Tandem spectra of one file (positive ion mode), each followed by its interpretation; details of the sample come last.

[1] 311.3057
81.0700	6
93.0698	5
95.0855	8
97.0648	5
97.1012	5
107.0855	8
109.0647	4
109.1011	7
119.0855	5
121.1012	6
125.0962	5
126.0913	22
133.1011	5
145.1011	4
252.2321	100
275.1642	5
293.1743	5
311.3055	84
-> Ion formula probably C19H39N2O+. Confidence 0.81. It comes off at 476 s.
Annotated peaks: 81.0700 C6H9+ | 93.0698 C7H9+ | 95.0855 C7H11+ | 97.0648 C6H9O+ | 97.1012 C7H13+ | 107.0855 C8H11+ | 109.0647 C7H9O+ | 109.1011 C8H13+ | 119.0855 C9H11+ loss of C10H28N2O | 125.0962 C8H13O+ loss of C11H26N2 | 126.0913 C7H12NO+ loss of C12H27N | 252.2321 C16H30NO+ loss of C3H9N | 311.3055 C19H39N2O+ precursor

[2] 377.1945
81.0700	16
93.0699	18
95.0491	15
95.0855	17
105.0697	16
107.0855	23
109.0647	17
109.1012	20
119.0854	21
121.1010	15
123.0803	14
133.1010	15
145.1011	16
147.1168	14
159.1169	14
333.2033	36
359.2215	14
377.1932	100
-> Losses from the precursor: CO2 to 333.2033. Small ions: 159.1169 C12H15+, 147.1168 C11H15+, 119.0854 C9H11+, 109.1012 C8H13+, 109.0647 C7H9O+, 107.0855 C8H11+, 105.0697 C8H9+, 95.0855 C7H11+, 95.0491 C6H7O+, 93.0699 C7H9+, 81.0700 C6H9+. It comes off at 479 s.

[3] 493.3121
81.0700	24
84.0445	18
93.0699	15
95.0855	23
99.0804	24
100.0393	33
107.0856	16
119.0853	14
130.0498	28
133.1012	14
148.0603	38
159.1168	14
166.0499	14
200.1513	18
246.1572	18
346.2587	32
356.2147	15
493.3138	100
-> Small ions: 159.1168 C12H15+, 148.0603 C5H10NO4+, 130.0498 C5H8NO3+, 119.0853 C9H11+, 107.0856 C8H11+, 100.0393 C4H6NO2+, 99.0804 C6H11O+, 95.0855 C7H11+, 93.0699 C7H9+, 84.0445 C4H6NO+, 81.0700 C6H9+. Possible markers: 84.0445 (glutamate or glutamine fragment). Tentative formulas, best first: C23H45N2O9+ (score 0.46, explains 100%). It comes off at 482 s.

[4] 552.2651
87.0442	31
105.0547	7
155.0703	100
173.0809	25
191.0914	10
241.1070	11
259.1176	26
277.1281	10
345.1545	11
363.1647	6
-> [M+NH4]+ of C24H38O13, probably CC(O)CC(=O)OC(C)CC(=O)OC(C)CC(=O)OC(C)CC(=O)OC(C)CC(=O)OC(C)CC(=O)O. Class: Carboxylic acids and derivatives. Confidence 0.76. It comes off at 487 s.
Annotated peaks: 87.0442 C4H7O2+ | 105.0547 C4H9O3+ | 155.0703 C8H11O3+ | 173.0809 C8H13O4+ | 191.0914 C8H15O5+ | 241.1070 C12H17O5+ | 259.1176 C12H19O6+ | 277.1281 C12H21O7+ | 345.1545 C16H25O8+ | 363.1647 C16H27O9+ loss of C8H15NO4
Candidates for C24H38O13 [M+NH4]+, with the chance of each: 76% CC(O)CC(=O)OC(C)CC(=O)OC(C)CC(=O)OC(C)CC(=O)OC(C)CC(=O)OC(C)CC(=O)O | 24% none of these

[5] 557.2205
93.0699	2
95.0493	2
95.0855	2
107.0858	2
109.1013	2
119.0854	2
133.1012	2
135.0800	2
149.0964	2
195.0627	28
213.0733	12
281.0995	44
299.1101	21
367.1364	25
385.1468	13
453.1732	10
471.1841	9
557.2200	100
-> [M+Na]+ of C24H38O13, probably CC(O)CC(=O)OC(C)CC(=O)OC(C)CC(=O)OC(C)CC(=O)OC(C)CC(=O)OC(C)CC(=O)O. Confidence 0.78. It comes off at 487 s.
Annotated peaks: 95.0493 C6H7O+ | 95.0855 C7H11+ | 195.0627 C8H12NaO4+ | 213.0733 C8H14NaO5+ | 281.0995 C12H18NaO6+ | 299.1101 C12H20NaO7+ | 367.1364 C16H24NaO8+ loss of C8H14O5 | 385.1468 C16H26NaO9+ loss of C8H12O4 | 453.1732 C20H30NaO10+ loss of C4H8O3 | 471.1841 C20H32NaO11+ loss of C4H6O2 | 557.2200 C24H38NaO13+ precursor
Candidates for C24H38O13 [M+Na]+, with the chance of each: 78% CC(O)CC(=O)OC(C)CC(=O)OC(C)CC(=O)OC(C)CC(=O)OC(C)CC(=O)OC(C)CC(=O)O | 22% none of these

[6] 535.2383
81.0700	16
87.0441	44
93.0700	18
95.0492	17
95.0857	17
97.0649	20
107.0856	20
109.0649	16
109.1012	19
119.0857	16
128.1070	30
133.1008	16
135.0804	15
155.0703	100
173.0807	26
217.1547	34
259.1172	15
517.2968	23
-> [M+H]+ of C24H38O13; best candidate, uncertain: CC(O)CC(=O)OC(C)CC(=O)OC(C)CC(=O)OC(C)CC(=O)OC(C)CC(=O)OC(C)CC(=O)O. Confidence 0.69. It comes off at 487 s.
Annotated peaks: 81.0700 C6H9+ | 87.0441 C4H7O2+ | 93.0700 C7H9+ | 95.0492 C6H7O+ | 95.0857 C7H11+ | 97.0649 C6H9O+ | 107.0856 C8H11+ | 109.0649 C7H9O+ | 109.1012 C8H13+ | 119.0857 C9H11+ | 155.0703 C8H11O3+ | 173.0807 C8H13O4+ | 259.1172 C12H19O6+
Candidates for C24H38O13 [M+H]+, with the chance of each: 69% CC(O)CC(=O)OC(C)CC(=O)OC(C)CC(=O)OC(C)CC(=O)OC(C)CC(=O)OC(C)CC(=O)O | 31% none of these

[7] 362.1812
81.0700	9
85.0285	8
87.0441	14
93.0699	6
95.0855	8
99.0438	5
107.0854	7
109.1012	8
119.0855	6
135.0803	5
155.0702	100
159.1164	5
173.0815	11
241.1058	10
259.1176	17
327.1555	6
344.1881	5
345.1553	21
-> [M+NH4]+ of C16H24O8; best candidate, uncertain: CC1CC(=O)OC(C)CC(=O)OC(C)CC(=O)OC(C)CC(=O)O1. Confidence 0.51. It comes off at 490 s.
Annotated peaks: 81.0700 C6H9+ | 85.0285 C4H5O2+ | 87.0441 C4H7O2+ | 93.0699 C7H9+ | 95.0855 C7H11+ | 99.0438 C5H7O2+ | 107.0854 C8H11+ | 109.1012 C8H13+ | 119.0855 C9H11+ | 155.0702 C8H11O3+ | 159.1164 C12H15+ | 173.0815 C8H13O4+ loss of C8H15NO4 | 259.1176 C12H19O6+ loss of C4H9NO2 | 345.1553 C16H25O8+ loss of NH3
Candidates for C16H24O8 [M+NH4]+, with the chance of each: 51% CC1CC(=O)OC(C)CC(=O)OC(C)CC(=O)OC(C)CC(=O)O1 | 49% none of these

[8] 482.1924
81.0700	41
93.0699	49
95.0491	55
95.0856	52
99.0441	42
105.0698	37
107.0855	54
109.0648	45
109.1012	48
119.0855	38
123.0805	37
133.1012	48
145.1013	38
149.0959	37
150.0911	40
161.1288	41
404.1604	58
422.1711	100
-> Losses from the precursor: C2H4O2 to 422.1711. Small ions: 161.1288 C7H17N2O2+, 150.0911 C9H12NO+, 149.0959 C10H13O+, 119.0855 C9H11+, 109.1012 C8H13+, 109.0648 C7H9O+, 107.0855 C8H11+, 105.0698 C8H9+, 99.0441 C5H7O2+, 95.0856 C7H11+, 95.0491 C6H7O+, 93.0699 C7H9+, 81.0700 C6H9+. Tentative formulas, best first: C25H28N3O7+ (score 0.47, explains 100%). It comes off at 494 s.

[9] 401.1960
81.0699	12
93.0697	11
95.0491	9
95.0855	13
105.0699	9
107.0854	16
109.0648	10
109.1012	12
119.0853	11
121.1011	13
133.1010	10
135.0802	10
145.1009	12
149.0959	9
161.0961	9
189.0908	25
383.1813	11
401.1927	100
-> Tentative formulas, best first: C23H29O6+ (score 0.87, explains 95%). Assuming C23H29O6+: fragments: 189.0908 C12H13O2+, 161.0961 C11H13O+, 149.0959 C10H13O+, 119.0853 C9H11+, 109.1012 C8H13+, 109.0648 C7H9O+, 107.0854 C8H11+, 105.0699 C8H9+, 95.0855 C7H11+, 95.0491 C6H7O+, 93.0697 C7H9+, 81.0699 C6H9+. It comes off at 496 s.

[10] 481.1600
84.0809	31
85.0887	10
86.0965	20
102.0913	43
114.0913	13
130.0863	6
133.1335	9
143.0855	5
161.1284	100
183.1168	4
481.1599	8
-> Small ions: 161.1284 C7H17N2O2+, 133.1335 C6H17N2O+, 130.0863 C6H12NO2+, 114.0913 C6H12NO+, 102.0913 C5H12NO+, 86.0965 C5H12N+, 84.0809 C5H10N+. Possible markers: 86.0965 (leucine or isoleucine immonium), 84.0809 (lysine or pipecolate immonium). Tentative formulas, best first: C25H25N2O8+ (score 0.19, explains 97%). It comes off at 498 s.

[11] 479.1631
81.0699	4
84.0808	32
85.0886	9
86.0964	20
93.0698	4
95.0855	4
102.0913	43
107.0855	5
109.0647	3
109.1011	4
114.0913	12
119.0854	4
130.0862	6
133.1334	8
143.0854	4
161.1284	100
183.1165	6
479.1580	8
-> Small ions: 161.1284 C7H17N2O2+, 133.1334 C6H17N2O+, 130.0862 C6H12NO2+, 114.0913 C6H12NO+, 102.0913 C5H12NO+, 86.0964 C5H12N+, 84.0808 C5H10N+. Possible markers: 86.0964 (leucine or isoleucine immonium), 84.0808 (lysine or pipecolate immonium). Tentative formulas, best first: C26H27N2O5S+ (score 0.12, explains 97%). It comes off at 498 s.

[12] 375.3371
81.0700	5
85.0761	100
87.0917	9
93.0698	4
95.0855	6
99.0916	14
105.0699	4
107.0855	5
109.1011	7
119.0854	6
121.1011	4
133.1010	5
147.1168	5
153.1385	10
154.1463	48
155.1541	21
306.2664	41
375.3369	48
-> Ion formula probably C24H43N2O+. Confidence 0.58. It comes off at 500 s.
Annotated peaks: 81.0700 C6H9+ | 85.0761 C4H9N2+ | 87.0917 C4H11N2+ | 93.0698 C7H9+ | 95.0855 C7H11+ | 99.0916 C5H11N2+ | 105.0699 C8H9+ | 107.0855 C8H11+ | 109.1011 C8H13+ | 119.0854 C9H11+ | 147.1168 C11H15+ | 153.1385 C9H17N2+ | 155.1541 C9H19N2+ | 306.2664 C19H34N2O+• | 375.3369 C24H43N2O+ precursor

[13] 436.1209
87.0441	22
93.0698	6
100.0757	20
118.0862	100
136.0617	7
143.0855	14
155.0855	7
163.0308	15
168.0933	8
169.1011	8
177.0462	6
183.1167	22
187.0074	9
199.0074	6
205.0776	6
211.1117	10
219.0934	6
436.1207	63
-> Small ions: 169.1011 C13H13+, 155.0855 C12H11+, 143.0855 C11H11+, 136.0617 C5H6N5+, 118.0862 C5H12NO2+, 100.0757 C5H10NO+, 93.0698 C7H9+, 87.0441 C4H7O2+. Tentative formulas, best first: C19H23ClN5O3S+ (score 0.30, explains 100%). It comes off at 502 s.

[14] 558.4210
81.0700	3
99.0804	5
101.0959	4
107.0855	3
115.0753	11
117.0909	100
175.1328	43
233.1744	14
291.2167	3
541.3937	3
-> [M+NH4]+ of C27H56O10; best candidate, uncertain: PPG (9), CC(O)COC(C)COC(C)COC(C)COC(C)COC(C)COC(C)COC(C)COC(C)CO. Class: Organooxygen compounds. Confidence 0.65. It comes off at 505 s.
Annotated peaks: 99.0804 C6H11O+ | 115.0753 C6H11O2+ | 117.0909 C6H13O2+ | 175.1328 C9H19O3+ | 233.1744 C12H25O4+
Candidates for C27H56O10 [M+NH4]+, with the chance of each: 65% PPG (9), CC(O)COC(C)COC(C)COC(C)COC(C)COC(C)COC(C)COC(C)COC(C)CO | 35% none of these

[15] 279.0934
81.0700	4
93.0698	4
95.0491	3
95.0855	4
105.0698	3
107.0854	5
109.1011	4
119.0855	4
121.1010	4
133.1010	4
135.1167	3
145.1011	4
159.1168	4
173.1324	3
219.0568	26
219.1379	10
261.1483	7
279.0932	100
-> Ion formula probably C18H16OP+. It comes off at 507 s.

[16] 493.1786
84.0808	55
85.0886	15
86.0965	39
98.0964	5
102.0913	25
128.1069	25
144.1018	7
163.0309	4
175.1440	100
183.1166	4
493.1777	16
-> Small ions: 144.1018 C7H14NO2+, 128.1069 C7H14NO+, 102.0913 C5H12NO+, 86.0965 C5H12N+, 84.0808 C5H10N+. Possible markers: 86.0965 (leucine or isoleucine immonium), 84.0808 (lysine or pipecolate immonium). Tentative formulas, best first: C27H29N2O5S+ (score 0.08, explains 94%). It comes off at 509 s.

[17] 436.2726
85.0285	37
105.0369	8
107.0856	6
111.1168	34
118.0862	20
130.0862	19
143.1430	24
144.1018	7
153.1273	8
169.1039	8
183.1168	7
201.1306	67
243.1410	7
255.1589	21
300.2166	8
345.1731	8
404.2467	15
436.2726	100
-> Likely formula C21H41NO6S ([M+H]+, ion C21H42NO6S+). A better scan would help confirm this. Confidence 0.71. It comes off at 511 s.
Annotated peaks: 85.0285 C4H5O2+ | 105.0369 C4H9OS+ | 107.0856 C8H11+ | 111.1168 C8H15+ | 118.0862 C5H12NO2+ | 130.0862 C6H12NO2+ | 143.1430 C9H19O+ | 144.1018 C7H14NO2+ | 153.1273 C10H17O+ | 169.1039 C10H17S+ | 183.1168 C14H15+ | 201.1306 C11H21OS+ | 243.1410 C13H23O2S+ loss of C8H19NO4 | 255.1589 C14H23O4+ loss of C7H19NO2S | 300.2166 C16H30NO4+ loss of C5H12O2S | 404.2467 C20H38NO5S+ loss of CH4O | 436.2726 C21H42NO6S+ precursor

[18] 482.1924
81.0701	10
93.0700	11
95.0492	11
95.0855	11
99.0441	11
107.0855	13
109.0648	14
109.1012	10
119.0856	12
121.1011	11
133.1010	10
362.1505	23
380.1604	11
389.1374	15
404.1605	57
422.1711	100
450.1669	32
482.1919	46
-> Likely formula C25H27N3O7 ([M+H]+, ion C25H28N3O7+). Confidence 0.88. It comes off at 516 s.
Annotated peaks: 81.0701 C6H9+ | 93.0700 C7H9+ | 95.0492 C6H7O+ | 95.0855 C7H11+ | 99.0441 C5H7O2+ | 107.0855 C8H11+ | 109.0648 C7H9O+ | 109.1012 C8H13+ | 119.0856 C9H11+ | 362.1505 C21H20N3O3+ loss of C4H8O4 | 380.1604 C21H22N3O4+ loss of C4H6O3 | 389.1374 C24H21O5+ loss of CH7N3O2 | 404.1605 C23H22N3O4+ loss of C2H6O3 | 422.1711 C23H24N3O5+ loss of C2H4O2 | 450.1669 C24H24N3O6+ loss of CH4O | 482.1919 C25H28N3O7+ precursor

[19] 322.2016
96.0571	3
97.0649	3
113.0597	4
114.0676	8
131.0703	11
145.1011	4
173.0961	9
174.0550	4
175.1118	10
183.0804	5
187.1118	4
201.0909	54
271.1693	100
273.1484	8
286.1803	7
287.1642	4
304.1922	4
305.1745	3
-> Composition C18H28NO4+; not identified further. It comes off at 525 s.

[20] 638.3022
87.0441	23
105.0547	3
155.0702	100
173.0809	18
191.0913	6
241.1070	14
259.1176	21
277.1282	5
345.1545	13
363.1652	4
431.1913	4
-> [M+NH4]+ of C28H44O15, probably CC(O)CC(=O)OC(C)CC(=O)OC(C)CC(=O)OC(C)CC(=O)OC(C)CC(=O)OC(C)CC(=O)OC(C)CC(=O)O. Confidence 0.75. It comes off at 530 s.
Annotated peaks: 87.0441 C4H7O2+ | 155.0702 C8H11O3+ | 173.0809 C8H13O4+ | 191.0913 C8H15O5+ | 241.1070 C12H17O5+ | 259.1176 C12H19O6+ | 277.1282 C12H21O7+ | 345.1545 C16H25O8+ | 363.1652 C16H27O9+
Candidates for C28H44O15 [M+NH4]+, with the chance of each: 75% CC(O)CC(=O)OC(C)CC(=O)OC(C)CC(=O)OC(C)CC(=O)OC(C)CC(=O)OC(C)CC(=O)OC(C)CC(=O)O | 25% none of these

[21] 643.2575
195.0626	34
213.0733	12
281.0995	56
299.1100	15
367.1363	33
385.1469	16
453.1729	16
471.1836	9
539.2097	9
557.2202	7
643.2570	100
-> [M+Na]+ of C28H44O15, probably CC(O)CC(=O)OC(C)CC(=O)OC(C)CC(=O)OC(C)CC(=O)OC(C)CC(=O)OC(C)CC(=O)OC(C)CC(=O)O. Class: Carboxylic acids and derivatives. Confidence 0.80. It comes off at 530 s.
Annotated peaks: 195.0626 C8H12NaO4+ | 213.0733 C8H14NaO5+ | 281.0995 C12H18NaO6+ | 299.1100 C12H20NaO7+ | 367.1363 C16H24NaO8+ | 385.1469 C16H26NaO9+ | 453.1729 C20H30NaO10+ loss of C8H14O5 | 471.1836 C20H32NaO11+ loss of C8H12O4 | 539.2097 C24H36NaO12+ loss of C4H8O3 | 557.2202 C24H38NaO13+ loss of C4H6O2 | 643.2570 C28H44NaO15+ precursor
Candidates for C28H44O15 [M+Na]+, with the chance of each: 80% CC(O)CC(=O)OC(C)CC(=O)OC(C)CC(=O)OC(C)CC(=O)OC(C)CC(=O)OC(C)CC(=O)OC(C)CC(=O)O | 20% none of these

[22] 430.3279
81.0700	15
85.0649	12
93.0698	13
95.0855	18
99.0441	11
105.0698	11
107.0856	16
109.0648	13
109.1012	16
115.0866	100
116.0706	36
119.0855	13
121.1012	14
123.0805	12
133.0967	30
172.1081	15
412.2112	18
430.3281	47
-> Likely formula C22H43N3O5 ([M+H]+, ion C22H44N3O5+). Confidence 0.81. It comes off at 531 s.
Annotated peaks: 81.0700 C6H9+ | 85.0649 C5H9O+ | 93.0698 C7H9+ | 95.0855 C7H11+ | 99.0441 C5H7O2+ | 105.0698 C8H9+ | 107.0856 C8H11+ | 109.0648 C7H9O+ | 109.1012 C8H13+ | 115.0866 C5H11N2O+ | 116.0706 C5H10NO2+ | 119.0855 C9H11+ | 172.1081 C7H14N3O2+ | 430.3281 C22H44N3O5+ precursor
Candidates for C22H43N3O5 [M+H]+, with the chance of each: 12% CCCCCCCCCCCCC(O)CC(=O)NCC(=O)NC(CCCN)C(=O)O (in silico) | 88% none of these

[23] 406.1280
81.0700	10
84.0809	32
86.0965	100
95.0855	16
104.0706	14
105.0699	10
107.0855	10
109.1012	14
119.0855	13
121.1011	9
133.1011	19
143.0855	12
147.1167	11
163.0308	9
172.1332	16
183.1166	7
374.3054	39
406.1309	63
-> Small ions: 172.1332 C9H18NO2+, 147.1167 C11H15+, 143.0855 C11H11+, 119.0855 C9H11+, 109.1012 C8H13+, 107.0855 C8H11+, 105.0699 C8H9+, 104.0706 C4H10NO2+, 95.0855 C7H11+, 86.0965 C5H12N+, 84.0809 C5H10N+, 81.0700 C6H9+. Possible markers: 86.0965 (leucine or isoleucine immonium), 84.0809 (lysine or pipecolate immonium). It comes off at 537 s.

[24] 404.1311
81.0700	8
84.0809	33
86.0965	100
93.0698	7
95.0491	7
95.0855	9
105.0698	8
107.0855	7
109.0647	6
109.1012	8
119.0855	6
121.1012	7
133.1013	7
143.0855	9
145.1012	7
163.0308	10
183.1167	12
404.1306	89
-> Small ions: 143.0855 C11H11+, 119.0855 C9H11+, 109.1012 C8H13+, 109.0647 C7H9O+, 107.0855 C8H11+, 105.0698 C8H9+, 95.0855 C7H11+, 95.0491 C6H7O+, 93.0698 C7H9+, 86.0965 C5H12N+, 84.0809 C5H10N+, 81.0700 C6H9+. Possible markers: 86.0965 (leucine or isoleucine immonium), 84.0809 (lysine or pipecolate immonium). Tentative formulas, best first: C24H22NO3S+ (score 0.18, explains 91%). It comes off at 537 s.

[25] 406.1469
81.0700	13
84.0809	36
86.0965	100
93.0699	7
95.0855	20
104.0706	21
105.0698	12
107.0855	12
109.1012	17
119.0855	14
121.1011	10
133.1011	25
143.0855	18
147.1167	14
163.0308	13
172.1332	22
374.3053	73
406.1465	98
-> Small ions: 172.1332 C9H18NO2+, 147.1167 C11H15+, 143.0855 C11H11+, 119.0855 C9H11+, 109.1012 C8H13+, 107.0855 C8H11+, 105.0698 C8H9+, 104.0706 C4H10NO2+, 95.0855 C7H11+, 93.0699 C7H9+, 86.0965 C5H12N+, 84.0809 C5H10N+, 81.0700 C6H9+. Possible markers: 86.0965 (leucine or isoleucine immonium), 84.0809 (lysine or pipecolate immonium). It comes off at 540 s.

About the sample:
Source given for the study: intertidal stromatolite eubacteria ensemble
MS platform: Q Exactive
Preparation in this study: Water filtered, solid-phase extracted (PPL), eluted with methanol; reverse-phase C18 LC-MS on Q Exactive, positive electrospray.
Sample metadata: extract: methanol (100%); site: S7; method: C18 reverse phase, positive ESI, Q Exactive; material: pool water (dissolved organic matter); setting: stromatolite barrage pool
Dataset: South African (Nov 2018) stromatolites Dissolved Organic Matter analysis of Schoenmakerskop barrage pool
